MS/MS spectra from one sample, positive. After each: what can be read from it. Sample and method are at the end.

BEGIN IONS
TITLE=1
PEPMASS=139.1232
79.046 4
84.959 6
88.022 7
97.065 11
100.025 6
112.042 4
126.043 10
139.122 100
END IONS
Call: Ion formula probably C8H15N2+. This scan alone may not settle the call. It comes off at 1.3 min.

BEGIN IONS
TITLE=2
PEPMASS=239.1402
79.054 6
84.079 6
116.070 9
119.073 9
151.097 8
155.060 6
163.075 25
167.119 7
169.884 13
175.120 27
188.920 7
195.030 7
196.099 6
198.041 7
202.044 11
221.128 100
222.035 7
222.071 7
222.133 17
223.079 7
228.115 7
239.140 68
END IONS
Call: Low-mass fragments fit 116.070 C5H10NO2+, 79.054 C6H7+. Formula: undetermined. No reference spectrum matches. It comes off at 2.0 min.

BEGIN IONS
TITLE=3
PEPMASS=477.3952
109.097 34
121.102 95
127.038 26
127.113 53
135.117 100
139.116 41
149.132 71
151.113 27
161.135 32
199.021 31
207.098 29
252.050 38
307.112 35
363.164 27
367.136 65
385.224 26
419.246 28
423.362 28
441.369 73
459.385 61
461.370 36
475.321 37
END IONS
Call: Mass differences fit 3 H2O to 423.362. Low-mass fragments fit 149.132 C11H17+, 127.038 C6H7O3+. Formula: undetermined. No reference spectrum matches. It comes off at 7.4 min.

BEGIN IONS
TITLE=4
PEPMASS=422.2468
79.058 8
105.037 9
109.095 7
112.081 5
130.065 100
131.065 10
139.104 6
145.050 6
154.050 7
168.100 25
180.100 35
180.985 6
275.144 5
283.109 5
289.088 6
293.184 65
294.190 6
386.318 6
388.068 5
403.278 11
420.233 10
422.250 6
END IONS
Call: Ion formula probably C22H36N3O3S+. It comes off at 4.4 min.

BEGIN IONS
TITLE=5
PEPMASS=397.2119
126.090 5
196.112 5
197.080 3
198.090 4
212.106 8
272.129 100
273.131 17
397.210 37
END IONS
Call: The ion is C23H29N2O4+. This scan alone may not settle the call. It comes off at 3.0 min.

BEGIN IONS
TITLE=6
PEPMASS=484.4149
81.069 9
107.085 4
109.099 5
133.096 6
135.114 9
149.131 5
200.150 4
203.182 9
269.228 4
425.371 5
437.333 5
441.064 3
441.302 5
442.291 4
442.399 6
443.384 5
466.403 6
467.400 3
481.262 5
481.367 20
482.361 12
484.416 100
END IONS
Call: The ion is C32H54NO2+. Another ion of the same compound would help confirm this. It comes off at 8.7 min.

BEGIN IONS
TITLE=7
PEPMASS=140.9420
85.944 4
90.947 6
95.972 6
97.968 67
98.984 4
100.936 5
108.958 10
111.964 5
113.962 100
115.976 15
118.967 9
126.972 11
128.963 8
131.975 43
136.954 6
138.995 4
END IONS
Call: Reads as inorganic or metal-containing ion. It comes off at 11.3 min.

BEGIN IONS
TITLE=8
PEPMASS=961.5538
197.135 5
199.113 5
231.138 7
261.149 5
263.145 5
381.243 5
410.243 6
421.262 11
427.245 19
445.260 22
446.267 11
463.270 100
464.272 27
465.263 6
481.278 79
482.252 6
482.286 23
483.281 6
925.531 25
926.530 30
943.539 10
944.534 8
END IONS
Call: Ion formula probably C52H81O16+. It comes off at 3.7 min.

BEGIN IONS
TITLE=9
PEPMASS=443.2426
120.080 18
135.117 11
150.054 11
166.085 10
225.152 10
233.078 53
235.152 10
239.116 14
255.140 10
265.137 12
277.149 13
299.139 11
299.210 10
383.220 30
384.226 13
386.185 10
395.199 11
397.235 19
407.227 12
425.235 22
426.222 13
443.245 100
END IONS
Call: Mass differences fit CH2O2 to 397.235, C2H4O2 to 383.220. Low-mass fragments fit 135.117 C10H15+. Formula: undetermined. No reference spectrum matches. It comes off at 3.1 min.

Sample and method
Sample origin: Homo sapiens
MS platform: maXis
Study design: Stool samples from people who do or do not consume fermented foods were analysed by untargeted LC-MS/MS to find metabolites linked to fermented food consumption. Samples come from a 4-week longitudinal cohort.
This injection: material: feces
Title: Danone fermentation study
